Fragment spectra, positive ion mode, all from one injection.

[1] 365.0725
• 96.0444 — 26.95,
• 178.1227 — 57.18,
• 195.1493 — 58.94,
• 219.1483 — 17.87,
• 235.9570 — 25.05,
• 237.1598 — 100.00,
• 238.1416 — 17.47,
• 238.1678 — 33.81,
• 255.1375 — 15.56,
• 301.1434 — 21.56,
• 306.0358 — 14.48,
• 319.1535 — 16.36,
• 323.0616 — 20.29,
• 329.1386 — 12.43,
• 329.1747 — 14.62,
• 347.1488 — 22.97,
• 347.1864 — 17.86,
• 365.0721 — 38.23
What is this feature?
Mass differences fit C2H2O to 323.0616. Low-mass fragments fit 96.0444 C5H6NO+. No confident formula. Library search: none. tR 371 s.

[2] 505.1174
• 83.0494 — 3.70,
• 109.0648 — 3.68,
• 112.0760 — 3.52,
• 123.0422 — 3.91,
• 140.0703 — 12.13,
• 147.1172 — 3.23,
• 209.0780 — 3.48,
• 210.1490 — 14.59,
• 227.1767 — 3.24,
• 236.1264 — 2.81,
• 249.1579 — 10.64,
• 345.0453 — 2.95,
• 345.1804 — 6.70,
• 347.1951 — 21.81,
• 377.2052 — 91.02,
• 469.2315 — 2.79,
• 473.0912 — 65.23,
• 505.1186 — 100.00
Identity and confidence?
Mass differences fit CH4O to 473.0912. Low-mass fragments fit 140.0703 C7H10NO2+. No confident formula. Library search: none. tR 391 s.

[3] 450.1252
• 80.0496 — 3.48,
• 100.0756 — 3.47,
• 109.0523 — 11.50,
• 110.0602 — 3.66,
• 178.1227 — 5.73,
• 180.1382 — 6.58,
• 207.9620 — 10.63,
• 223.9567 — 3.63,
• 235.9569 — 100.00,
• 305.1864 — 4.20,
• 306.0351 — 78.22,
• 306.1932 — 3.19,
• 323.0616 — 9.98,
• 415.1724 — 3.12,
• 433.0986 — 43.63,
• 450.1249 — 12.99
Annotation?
Mass differences fit NH3 to 433.0986. Ranked ion formulas (unconfirmed): C21H25ClN3O4S+ 0.66. Assuming C21H25ClN3O4S+: fragments: 433.0986 C21H22ClN2O4S+, 323.0616 C15H16ClN2O2S+, 306.0351 C15H13ClNO2S+, 180.1382 C11H18NO+, 178.1227 C11H16NO+, 109.0523 C3H10ClN2+. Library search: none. tR 398 s.

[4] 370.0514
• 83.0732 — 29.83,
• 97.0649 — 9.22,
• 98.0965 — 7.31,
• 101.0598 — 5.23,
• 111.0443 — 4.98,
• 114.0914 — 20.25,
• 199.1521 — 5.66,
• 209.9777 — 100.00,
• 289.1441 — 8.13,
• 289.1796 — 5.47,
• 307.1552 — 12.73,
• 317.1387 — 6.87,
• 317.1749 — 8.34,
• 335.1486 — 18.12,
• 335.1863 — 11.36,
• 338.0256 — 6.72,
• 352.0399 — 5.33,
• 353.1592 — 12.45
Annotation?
Reads as metal adduct ion. (p = 0.50). tR 405 s.

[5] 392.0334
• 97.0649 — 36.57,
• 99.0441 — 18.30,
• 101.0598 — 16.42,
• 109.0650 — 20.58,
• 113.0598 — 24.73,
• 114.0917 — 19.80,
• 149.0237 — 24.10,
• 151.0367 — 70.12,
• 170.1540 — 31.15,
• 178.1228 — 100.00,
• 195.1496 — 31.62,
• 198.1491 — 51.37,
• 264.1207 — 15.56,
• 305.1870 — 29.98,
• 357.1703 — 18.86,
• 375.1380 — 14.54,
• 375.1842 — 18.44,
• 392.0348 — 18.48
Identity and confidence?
Low-mass fragments fit 170.1540 C10H20NO+, 114.0917 C6H12NO+, 113.0598 C6H9O2+, 109.0650 C7H9O+, 101.0598 C5H9O2+, 99.0441 C5H7O2+, 97.0649 C6H9O+. No confident formula. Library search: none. tR 405 s.

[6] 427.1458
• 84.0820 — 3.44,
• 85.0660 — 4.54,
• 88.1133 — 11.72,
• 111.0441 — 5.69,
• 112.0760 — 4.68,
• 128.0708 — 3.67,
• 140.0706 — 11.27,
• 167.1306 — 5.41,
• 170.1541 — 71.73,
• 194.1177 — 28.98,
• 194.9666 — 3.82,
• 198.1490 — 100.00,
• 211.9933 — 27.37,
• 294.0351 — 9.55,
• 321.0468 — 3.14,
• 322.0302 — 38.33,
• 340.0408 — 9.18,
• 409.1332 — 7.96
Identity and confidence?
Low-mass fragments fit 170.1541 C10H20NO+, 140.0706 C7H10NO2+, 111.0441 C6H7O2+. No confident formula. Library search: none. tR 406 s.

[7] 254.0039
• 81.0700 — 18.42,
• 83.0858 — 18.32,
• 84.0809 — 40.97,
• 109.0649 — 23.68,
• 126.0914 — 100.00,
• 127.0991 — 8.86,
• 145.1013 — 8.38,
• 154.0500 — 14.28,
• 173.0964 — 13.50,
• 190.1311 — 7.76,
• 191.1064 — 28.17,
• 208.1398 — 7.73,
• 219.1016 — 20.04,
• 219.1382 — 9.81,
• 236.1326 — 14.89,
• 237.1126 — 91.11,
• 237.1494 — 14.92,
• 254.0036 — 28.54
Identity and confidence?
No confident formula. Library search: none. tR 410 s.

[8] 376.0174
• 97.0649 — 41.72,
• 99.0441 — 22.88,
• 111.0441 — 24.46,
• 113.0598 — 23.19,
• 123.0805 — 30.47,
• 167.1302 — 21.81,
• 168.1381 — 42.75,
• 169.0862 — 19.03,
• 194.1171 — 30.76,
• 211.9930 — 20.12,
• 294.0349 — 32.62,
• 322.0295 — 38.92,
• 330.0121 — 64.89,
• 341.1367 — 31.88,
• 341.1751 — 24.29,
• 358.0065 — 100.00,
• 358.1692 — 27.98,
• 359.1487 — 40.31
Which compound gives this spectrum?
Mass differences fit H2O to 358.0065, CH2O2 to 330.0121. Low-mass fragments fit 169.0862 C9H13O3+, 168.1381 C10H18NO+, 113.0598 C6H9O2+, 111.0441 C6H7O2+, 99.0441 C5H7O2+, 97.0649 C6H9O+. No confident formula. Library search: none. tR 411 s.

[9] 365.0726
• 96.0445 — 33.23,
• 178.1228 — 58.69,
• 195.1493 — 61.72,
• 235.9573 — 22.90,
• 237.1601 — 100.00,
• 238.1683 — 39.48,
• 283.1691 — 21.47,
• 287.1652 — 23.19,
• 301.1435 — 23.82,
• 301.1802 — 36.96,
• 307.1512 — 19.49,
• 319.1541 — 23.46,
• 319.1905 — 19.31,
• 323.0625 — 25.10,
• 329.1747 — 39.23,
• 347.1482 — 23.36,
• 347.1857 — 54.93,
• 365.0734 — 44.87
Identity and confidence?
Mass differences fit C2H2O to 323.0625. Low-mass fragments fit 96.0445 C5H6NO+. No confident formula. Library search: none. tR 426 s.

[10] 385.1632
• 95.0858 — 11.10 C7H11+,
• 97.0648 — 12.55 C6H9O+,
• 107.0857 — 12.35 C8H11+,
• 121.1012 — 12.55 C9H13+,
• 123.0421 — 25.88 C5H8NaO2+,
• 123.0806 — 18.44,
• 137.0580 — 14.71 C6H10NaO2+,
• 157.1010 — 12.10 C12H13+,
• 195.1169 — 11.32 C15H15+,
• 197.0782 — 11.72 C8H14NaO4+,
• 215.1251 — 12.65 C9H20NaO4+,
• 287.1468 — 100.00,
• 295.1684 — 12.15,
• 323.2009 — 10.94,
• 325.1788 — 10.88,
• 341.1741 — 20.40,
• 346.1686 — 10.96,
• 369.1696 — 31.15
What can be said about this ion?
C20H26NaO6+; most likely C20H26O6 as [M+Na]+. No structure assigned. This ion alone may not settle the call. (p = 0.83). tR 434 s.

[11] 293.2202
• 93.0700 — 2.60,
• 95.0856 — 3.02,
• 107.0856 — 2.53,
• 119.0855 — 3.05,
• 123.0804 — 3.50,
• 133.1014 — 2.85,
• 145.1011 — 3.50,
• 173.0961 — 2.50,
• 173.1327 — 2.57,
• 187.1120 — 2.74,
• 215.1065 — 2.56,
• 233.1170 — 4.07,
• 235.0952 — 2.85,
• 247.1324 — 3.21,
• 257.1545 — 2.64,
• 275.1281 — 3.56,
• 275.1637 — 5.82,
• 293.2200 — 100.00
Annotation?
The ion is C15H30N2NaO2+. This ion alone may not settle the call. tR 439 s.

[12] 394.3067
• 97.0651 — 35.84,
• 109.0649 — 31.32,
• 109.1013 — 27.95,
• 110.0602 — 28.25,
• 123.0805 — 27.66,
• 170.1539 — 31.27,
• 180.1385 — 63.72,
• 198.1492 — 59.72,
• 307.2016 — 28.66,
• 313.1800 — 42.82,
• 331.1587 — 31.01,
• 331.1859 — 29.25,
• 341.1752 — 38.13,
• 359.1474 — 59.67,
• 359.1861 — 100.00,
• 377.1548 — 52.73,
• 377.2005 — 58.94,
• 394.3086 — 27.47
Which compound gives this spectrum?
Low-mass fragments fit 170.1539 C10H20NO+, 110.0602 C6H8NO+, 109.1013 C8H13+, 109.0649 C7H9O+, 97.0651 C6H9O+. No confident formula. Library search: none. tR 439 s.

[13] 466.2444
• 81.0703 — 4.13 C6H9+,
• 95.0857 — 4.82 C7H11+,
• 97.0649 — 11.72 C6H9O+,
• 99.0441 — 9.70 C5H7O2+,
• 107.0854 — 4.97 C8H11+,
• 109.0649 — 5.69 C7H9O+,
• 109.1009 — 3.93 C8H13+,
• 113.0597 — 6.13 C6H9O2+,
• 115.0752 — 5.04 C6H11O2+,
• 121.0647 — 4.29 C8H9O+,
• 123.0807 — 5.23,
• 169.0861 — 4.09 C9H13O3+,
• 367.1902 — 4.04 C23H27O4+ loss of CH9NO4,
• 413.1947 — 6.72,
• 430.2691 — 14.94,
• 431.2067 — 7.59 C24H31O7+ loss of H2O + NH3,
• 449.2162 — 5.32 C24H33O8+ loss of NH3,
• 466.2448 — 100.00 precursor
Best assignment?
Ion formula probably C24H36NO8+. (p = 0.59). tR 443 s.

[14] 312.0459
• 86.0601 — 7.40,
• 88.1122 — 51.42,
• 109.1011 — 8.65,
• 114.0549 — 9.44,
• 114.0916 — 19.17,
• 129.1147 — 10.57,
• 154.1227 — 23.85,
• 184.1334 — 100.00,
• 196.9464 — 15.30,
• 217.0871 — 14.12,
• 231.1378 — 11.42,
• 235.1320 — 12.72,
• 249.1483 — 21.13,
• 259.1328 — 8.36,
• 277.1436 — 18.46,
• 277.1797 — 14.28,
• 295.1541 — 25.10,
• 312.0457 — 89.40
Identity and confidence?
Low-mass fragments fit 114.0549 C5H8NO2+, 109.1011 C8H13+, 88.1122 C5H14N+, 86.0601 C4H8NO+. No confident formula. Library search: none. tR 447 s.

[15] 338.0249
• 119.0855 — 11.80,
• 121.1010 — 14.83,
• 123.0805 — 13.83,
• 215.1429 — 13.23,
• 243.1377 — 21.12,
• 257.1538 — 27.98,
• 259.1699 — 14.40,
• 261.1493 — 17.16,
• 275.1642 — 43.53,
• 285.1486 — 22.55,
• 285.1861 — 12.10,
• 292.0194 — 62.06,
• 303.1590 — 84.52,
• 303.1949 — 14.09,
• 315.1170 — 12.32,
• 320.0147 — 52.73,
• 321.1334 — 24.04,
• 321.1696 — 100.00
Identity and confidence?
Mass differences fit H2O to 320.0147, CH2O2 to 292.0194. Low-mass fragments fit 121.1010 C9H13+, 119.0855 C9H11+. No confident formula. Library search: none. tR 451 s.

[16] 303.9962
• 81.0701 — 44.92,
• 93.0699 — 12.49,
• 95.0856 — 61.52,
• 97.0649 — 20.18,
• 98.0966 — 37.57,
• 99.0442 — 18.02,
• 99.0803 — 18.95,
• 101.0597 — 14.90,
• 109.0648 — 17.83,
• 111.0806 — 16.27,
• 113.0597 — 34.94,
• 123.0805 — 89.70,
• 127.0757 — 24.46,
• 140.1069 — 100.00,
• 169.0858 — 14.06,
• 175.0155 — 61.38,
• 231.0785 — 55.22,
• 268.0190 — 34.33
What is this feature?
Mass differences fit HCl to 268.0190. Low-mass fragments fit 101.0597 C5H9O2+, 99.0803 C6H11O+, 99.0442 C5H7O2+, 98.0966 C6H12N+, 97.0649 C6H9O+, 95.0856 C7H11+, 93.0699 C7H9+, 81.0701 C6H9+. No confident formula. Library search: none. tR 463 s.

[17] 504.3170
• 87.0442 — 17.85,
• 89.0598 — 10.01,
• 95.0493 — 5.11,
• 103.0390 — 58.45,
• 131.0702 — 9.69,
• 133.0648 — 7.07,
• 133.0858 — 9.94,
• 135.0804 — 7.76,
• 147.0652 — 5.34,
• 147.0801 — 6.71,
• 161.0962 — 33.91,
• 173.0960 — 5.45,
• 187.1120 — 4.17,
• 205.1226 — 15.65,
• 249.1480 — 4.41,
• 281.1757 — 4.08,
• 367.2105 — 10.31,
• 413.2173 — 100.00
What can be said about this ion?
Low-mass fragments fit 173.0960 C12H13O+, 147.0652 C6H11O4+, 135.0804 C9H11O+, 133.0858 C6H13O3+, 131.0702 C6H11O3+, 103.0390 C4H7O3+, 95.0493 C6H7O+, 89.0598 C4H9O2+, 87.0442 C4H7O2+. No confident formula. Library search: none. tR 474 s.

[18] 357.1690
• 95.0854 — 5.83 C7H11+,
• 97.0651 — 8.47 C6H9O+,
• 107.0856 — 4.68 C8H11+,
• 109.0646 — 7.99 C7H9O+,
• 123.0417 — 22.42 C5H8NaO2+,
• 137.0575 — 14.04 C6H10NaO2+,
• 137.0959 — 4.64 C9H13O+,
• 197.0789 — 8.92 C8H14NaO4+,
• 206.1124 — 11.75,
• 209.0786 — 24.10 C9H14NaO4+,
• 234.1069 — 18.07,
• 251.0894 — 4.86 C11H16NaO5+,
• 257.0990 — 4.57,
• 283.1161 — 8.07,
• 322.1734 — 5.10,
• 339.1576 — 6.56 C19H24NaO4+ loss of H2O,
• 339.1960 — 6.45,
• 357.1667 — 100.00 precursor
Annotation?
Ion formula probably C19H26NaO5+. This ion alone may not settle the call. (p = 0.79). tR 483 s.

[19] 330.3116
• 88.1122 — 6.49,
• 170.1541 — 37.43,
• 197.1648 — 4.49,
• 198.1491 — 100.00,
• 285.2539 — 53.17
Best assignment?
Mass differences fit C2H7N to 285.2539. Low-mass fragments fit 170.1541 C10H20NO+, 88.1122 C5H14N+. No confident formula. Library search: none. tR 490 s.

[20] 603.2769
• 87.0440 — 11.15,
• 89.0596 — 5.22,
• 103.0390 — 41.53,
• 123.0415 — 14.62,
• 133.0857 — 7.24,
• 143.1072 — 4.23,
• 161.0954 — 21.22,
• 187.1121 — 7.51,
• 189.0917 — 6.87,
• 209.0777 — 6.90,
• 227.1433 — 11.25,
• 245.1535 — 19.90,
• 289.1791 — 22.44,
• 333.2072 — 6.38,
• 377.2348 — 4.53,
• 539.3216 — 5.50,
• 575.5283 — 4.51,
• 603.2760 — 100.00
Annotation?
Low-mass fragments fit 143.1072 C8H15O2+, 133.0857 C6H13O3+, 103.0390 C4H7O3+, 89.0596 C4H9O2+, 87.0440 C4H7O2+. No confident formula. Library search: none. tR 505 s.

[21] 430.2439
• 87.0442 — 28.08 C4H7O2+,
• 89.0598 — 20.80 C4H9O2+,
• 103.0391 — 100.00 C4H7O3+,
• 121.0651 — 9.84 C8H9O+,
• 121.1011 — 7.07 C9H13+,
• 123.0809 — 7.75,
• 131.0701 — 7.86 C6H11O3+,
• 133.0650 — 19.38 C9H9O+,
• 133.0858 — 13.75 C6H13O3+,
• 133.1015 — 13.21 C10H13+,
• 135.0803 — 18.32 C9H11O+,
• 147.0804 — 14.45 C10H11O+,
• 161.0962 — 50.88 C11H13O+,
• 173.0964 — 7.06 C12H13O+,
• 205.1232 — 20.12 C13H17O2+,
• 281.1758 — 6.84 C16H25O4+,
• 367.2142 — 13.65,
• 413.2188 — 37.50
Best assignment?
Ion formula probably C21H36NO8+. (p = 0.81). tR 519 s.

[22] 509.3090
• 85.0648 — 2.68 C5H9O+,
• 97.0652 — 3.87 C6H9O+,
• 99.0445 — 3.52 C5H7O2+,
• 105.0705 — 2.90 C8H9+,
• 107.0860 — 3.98 C8H11+,
• 109.0652 — 3.08 C7H9O+,
• 111.0423 — 2.95 C4H8NaO2+,
• 113.0597 — 3.65 C6H9O2+,
• 123.0421 — 5.15 C5H8NaO2+,
• 131.0861 — 3.90 C10H11+,
• 149.0962 — 3.02 C10H13O+,
• 155.0687 — 2.73 C6H12NaO3+,
• 170.1545 — 7.04,
• 171.0633 — 3.92 C6H12NaO4+,
• 198.1489 — 22.13,
• 215.1763 — 8.94,
• 243.1208 — 3.12 C10H20NaO5+,
• 509.3121 — 100.00 precursor
What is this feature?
C26H46NaO8+; most likely C26H46O8 as [M+Na]+. No structure assigned. This ion alone may not settle the call. (p = 0.88). tR 534 s.

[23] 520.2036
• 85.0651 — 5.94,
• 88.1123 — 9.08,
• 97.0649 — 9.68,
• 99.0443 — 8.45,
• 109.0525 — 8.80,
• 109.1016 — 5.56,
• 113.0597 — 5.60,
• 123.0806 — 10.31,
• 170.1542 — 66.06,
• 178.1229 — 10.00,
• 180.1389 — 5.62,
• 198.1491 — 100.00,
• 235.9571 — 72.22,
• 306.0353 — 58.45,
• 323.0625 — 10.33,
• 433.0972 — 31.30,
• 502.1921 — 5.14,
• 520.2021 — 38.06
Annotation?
Low-mass fragments fit 170.1542 C10H20NO+, 113.0597 C6H9O2+, 109.1016 C8H13+, 99.0443 C5H7O2+, 97.0649 C6H9O+, 88.1123 C5H14N+, 85.0651 C5H9O+. No confident formula. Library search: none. tR 545 s.

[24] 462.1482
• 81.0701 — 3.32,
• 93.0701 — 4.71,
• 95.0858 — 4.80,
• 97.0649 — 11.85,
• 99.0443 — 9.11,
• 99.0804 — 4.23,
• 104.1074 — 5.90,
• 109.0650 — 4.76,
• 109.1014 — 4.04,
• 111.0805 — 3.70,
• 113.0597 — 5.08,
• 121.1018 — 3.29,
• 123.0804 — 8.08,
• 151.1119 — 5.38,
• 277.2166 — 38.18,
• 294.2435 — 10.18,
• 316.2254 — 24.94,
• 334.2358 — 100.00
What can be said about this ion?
Low-mass fragments fit 151.1119 C10H15O+, 113.0597 C6H9O2+, 104.1074 C5H14NO+, 99.0443 C5H7O2+, 97.0649 C6H9O+. No confident formula. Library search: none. tR 584 s.

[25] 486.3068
• 87.0443 — 26.61 C4H7O2+,
• 89.0599 — 20.62 C4H9O2+,
• 103.0391 — 100.00 C4H7O3+,
• 121.0649 — 6.81 C8H9O+,
• 131.0704 — 15.34 C6H11O3+,
• 133.0650 — 11.72 C9H9O+,
• 133.0862 — 13.99 C6H13O3+,
• 133.1010 — 6.55 C10H13+,
• 135.0806 — 14.33 C9H11O+,
• 147.0655 — 7.79 C6H11O4+,
• 147.0807 — 8.88 C10H11O+,
• 161.0964 — 53.56 C11H13O+,
• 173.0963 — 11.81 C12H13O+,
• 205.1226 — 21.92 C13H17O2+,
• 249.1489 — 6.68 C15H21O3+,
• 261.1853 — 7.10 C17H25O2+,
• 367.2124 — 16.30 C20H31O6+,
• 413.2177 — 85.94 C21H33O8+ loss of C4H11N
Annotation?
Ion formula probably C25H44NO8+. (p = 0.81). tR 601 s.

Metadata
Source given for the study: environmental samples
Instrument: Q Exactive
Study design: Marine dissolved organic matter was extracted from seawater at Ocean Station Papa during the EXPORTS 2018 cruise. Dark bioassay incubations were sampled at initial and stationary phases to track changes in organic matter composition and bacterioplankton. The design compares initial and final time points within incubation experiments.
This injection: extract: PPL solid-phase extraction, methanol eluate; material: seawater dissolved organic matter extract; setting: dark incubation experiment
Title: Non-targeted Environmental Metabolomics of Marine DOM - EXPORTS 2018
Keywords: Metabolomics, DOM, Marine DOM, Phytoplankton
